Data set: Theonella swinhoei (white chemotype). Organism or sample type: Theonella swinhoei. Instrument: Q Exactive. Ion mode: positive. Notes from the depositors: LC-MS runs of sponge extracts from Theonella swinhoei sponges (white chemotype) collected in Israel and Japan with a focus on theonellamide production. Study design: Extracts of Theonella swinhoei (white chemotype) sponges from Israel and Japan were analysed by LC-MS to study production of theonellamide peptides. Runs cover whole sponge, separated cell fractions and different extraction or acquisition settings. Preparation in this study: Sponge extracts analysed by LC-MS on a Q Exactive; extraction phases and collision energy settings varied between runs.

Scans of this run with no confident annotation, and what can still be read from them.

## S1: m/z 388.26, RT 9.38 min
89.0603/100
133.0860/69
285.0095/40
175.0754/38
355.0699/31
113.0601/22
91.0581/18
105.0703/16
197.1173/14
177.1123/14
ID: Likely siloxane background ion. This scan alone may not settle the call.

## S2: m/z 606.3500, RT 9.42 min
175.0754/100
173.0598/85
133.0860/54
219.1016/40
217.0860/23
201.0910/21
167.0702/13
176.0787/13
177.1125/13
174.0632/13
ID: Unassigned.

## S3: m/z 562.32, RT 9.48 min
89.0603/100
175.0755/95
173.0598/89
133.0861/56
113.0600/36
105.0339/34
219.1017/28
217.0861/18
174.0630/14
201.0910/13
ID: By mass alone: 113.0600 C6H9O2+, 89.0603 C4H9O2+.

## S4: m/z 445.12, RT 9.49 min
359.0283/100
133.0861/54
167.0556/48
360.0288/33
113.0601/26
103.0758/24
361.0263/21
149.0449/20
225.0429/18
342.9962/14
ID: Likely siloxane background ion.

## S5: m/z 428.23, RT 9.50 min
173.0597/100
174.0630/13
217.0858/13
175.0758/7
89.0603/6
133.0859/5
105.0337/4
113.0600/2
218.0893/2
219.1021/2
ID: By mass alone: 89.0603 C4H9O2+.

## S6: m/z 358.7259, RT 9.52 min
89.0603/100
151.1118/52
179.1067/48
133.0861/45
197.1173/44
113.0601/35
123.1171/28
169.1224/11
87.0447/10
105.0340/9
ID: By mass alone: 123.1171 C9H15+, 113.0601 C6H9O2+, 89.0603 C4H9O2+, 87.0447 C4H7O2+.

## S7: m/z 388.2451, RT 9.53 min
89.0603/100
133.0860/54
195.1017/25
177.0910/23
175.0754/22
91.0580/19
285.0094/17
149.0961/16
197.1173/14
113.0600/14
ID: By mass alone: 113.0600 C6H9O2+, 89.0603 C4H9O2+.

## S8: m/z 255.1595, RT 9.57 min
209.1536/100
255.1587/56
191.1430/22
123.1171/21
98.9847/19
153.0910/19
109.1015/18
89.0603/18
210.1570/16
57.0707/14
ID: By mass alone: 123.1171 C9H15+, 109.1015 C8H13+, 89.0603 C4H9O2+, 57.0707 C4H9+.

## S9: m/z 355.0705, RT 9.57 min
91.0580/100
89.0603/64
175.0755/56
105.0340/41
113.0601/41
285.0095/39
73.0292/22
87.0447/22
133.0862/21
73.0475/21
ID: Likely siloxane background ion. This scan alone may not settle the call.

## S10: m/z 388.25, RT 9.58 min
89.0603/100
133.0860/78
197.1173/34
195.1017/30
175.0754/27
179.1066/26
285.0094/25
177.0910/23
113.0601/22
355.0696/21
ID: Likely magnesium adduct ion: MgC14H37N4O5Na+.

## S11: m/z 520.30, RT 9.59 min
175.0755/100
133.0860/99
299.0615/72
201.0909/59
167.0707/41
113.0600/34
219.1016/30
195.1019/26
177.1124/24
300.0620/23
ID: By mass alone: 113.0600 C6H9O2+.

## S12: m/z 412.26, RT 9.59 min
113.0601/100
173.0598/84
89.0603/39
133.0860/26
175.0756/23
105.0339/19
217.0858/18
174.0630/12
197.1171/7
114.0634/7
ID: By mass alone: 113.0601 C6H9O2+, 89.0603 C4H9O2+.

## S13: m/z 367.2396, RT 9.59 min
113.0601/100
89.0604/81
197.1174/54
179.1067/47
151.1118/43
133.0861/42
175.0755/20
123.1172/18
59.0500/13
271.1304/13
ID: By mass alone: 123.1172 C9H15+, 113.0601 C6H9O2+, 89.0604 C4H9O2+, 59.0500 C3H7O+.

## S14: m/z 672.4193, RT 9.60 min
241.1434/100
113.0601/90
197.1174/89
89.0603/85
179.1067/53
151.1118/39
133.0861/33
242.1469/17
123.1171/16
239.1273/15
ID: By mass alone: 123.1171 C9H15+, 113.0601 C6H9O2+, 89.0603 C4H9O2+.

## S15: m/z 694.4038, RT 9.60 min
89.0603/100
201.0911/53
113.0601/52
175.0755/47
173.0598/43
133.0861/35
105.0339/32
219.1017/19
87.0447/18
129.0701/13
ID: By mass alone: 129.0701 C10H9+, 113.0601 C6H9O2+, 89.0603 C4H9O2+, 87.0447 C4H7O2+.

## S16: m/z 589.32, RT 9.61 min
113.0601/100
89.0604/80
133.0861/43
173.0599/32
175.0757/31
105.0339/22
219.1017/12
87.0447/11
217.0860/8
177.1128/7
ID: By mass alone: 113.0601 C6H9O2+, 89.0604 C4H9O2+, 87.0447 C4H7O2+.

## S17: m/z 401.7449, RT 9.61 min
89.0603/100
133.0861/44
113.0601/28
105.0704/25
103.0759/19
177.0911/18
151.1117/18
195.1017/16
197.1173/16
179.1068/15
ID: By mass alone: 113.0601 C6H9O2+, 105.0704 C8H9+, 103.0759 C5H11O2+, 89.0603 C4H9O2+.

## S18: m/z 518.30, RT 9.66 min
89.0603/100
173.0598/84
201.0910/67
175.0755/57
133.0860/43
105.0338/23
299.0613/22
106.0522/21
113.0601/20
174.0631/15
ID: By mass alone: 113.0601 C6H9O2+, 89.0603 C4H9O2+.

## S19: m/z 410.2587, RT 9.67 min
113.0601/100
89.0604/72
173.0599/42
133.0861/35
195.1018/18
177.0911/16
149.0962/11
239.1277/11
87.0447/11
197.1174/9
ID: By mass alone: 113.0601 C6H9O2+, 89.0604 C4H9O2+, 87.0447 C4H7O2+.

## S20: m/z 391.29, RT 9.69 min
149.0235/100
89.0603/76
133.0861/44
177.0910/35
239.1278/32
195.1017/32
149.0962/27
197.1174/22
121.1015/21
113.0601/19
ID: By mass alone: 121.1015 C9H13+, 113.0601 C6H9O2+, 89.0603 C4H9O2+.

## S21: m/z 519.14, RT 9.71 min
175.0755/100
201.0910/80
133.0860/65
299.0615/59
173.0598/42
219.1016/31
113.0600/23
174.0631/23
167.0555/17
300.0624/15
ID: By mass alone: 113.0600 C6H9O2+.

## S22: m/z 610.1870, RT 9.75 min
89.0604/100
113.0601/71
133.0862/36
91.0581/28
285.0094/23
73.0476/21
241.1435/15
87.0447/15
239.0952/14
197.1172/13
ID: Likely siloxane background ion. This scan alone may not settle the call.

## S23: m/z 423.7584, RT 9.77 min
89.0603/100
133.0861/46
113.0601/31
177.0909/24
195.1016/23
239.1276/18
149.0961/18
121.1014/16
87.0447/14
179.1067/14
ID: By mass alone: 121.1014 C9H13+, 113.0601 C6H9O2+, 89.0603 C4H9O2+, 87.0447 C4H7O2+.

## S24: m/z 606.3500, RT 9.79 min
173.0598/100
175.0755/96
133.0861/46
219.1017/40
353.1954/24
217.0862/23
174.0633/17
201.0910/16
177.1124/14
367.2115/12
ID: Unknown.

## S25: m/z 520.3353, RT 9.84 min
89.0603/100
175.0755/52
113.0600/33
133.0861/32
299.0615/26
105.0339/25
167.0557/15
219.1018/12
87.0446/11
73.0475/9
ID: Likely siloxane background ion. This scan alone may not settle the call.

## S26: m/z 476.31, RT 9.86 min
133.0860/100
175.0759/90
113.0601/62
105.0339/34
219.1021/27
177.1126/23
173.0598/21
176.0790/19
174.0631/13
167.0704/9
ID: Likely siloxane background ion. This scan alone may not settle the call.

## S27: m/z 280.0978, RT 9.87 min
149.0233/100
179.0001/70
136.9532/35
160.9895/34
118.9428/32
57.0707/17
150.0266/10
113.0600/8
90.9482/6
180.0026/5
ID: By mass alone: 113.0600 C6H9O2+, 57.0707 C4H9+.

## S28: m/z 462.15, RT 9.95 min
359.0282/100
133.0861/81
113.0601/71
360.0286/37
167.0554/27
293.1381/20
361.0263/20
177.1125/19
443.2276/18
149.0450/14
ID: Likely siloxane background ion.

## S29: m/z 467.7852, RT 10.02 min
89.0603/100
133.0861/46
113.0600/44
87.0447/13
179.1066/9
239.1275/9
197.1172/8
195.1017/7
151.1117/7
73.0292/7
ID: By mass alone: 113.0600 C6H9O2+, 89.0603 C4H9O2+, 87.0447 C4H7O2+, 73.0292 C3H5O2+.

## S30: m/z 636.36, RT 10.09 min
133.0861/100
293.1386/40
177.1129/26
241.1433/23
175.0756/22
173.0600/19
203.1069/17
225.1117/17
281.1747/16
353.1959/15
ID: Unassigned.

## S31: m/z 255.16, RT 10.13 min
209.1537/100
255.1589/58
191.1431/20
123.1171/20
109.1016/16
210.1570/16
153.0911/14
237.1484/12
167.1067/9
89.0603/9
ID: By mass alone: 123.1171 C9H15+, 109.1016 C8H13+, 89.0603 C4H9O2+.

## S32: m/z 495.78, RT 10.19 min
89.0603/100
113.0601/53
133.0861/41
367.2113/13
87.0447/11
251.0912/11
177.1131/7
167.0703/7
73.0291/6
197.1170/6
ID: By mass alone: 113.0601 C6H9O2+, 89.0603 C4H9O2+, 87.0447 C4H7O2+, 73.0291 C3H5O2+.

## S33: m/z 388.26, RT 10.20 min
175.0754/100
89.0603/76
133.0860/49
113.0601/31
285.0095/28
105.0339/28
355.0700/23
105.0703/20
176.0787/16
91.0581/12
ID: Likely siloxane background ion. This scan alone may not settle the call.

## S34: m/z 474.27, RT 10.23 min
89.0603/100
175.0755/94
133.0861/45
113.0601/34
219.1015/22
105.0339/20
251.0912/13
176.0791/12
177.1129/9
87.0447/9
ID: By mass alone: 113.0601 C6H9O2+, 89.0603 C4H9O2+, 87.0447 C4H7O2+.
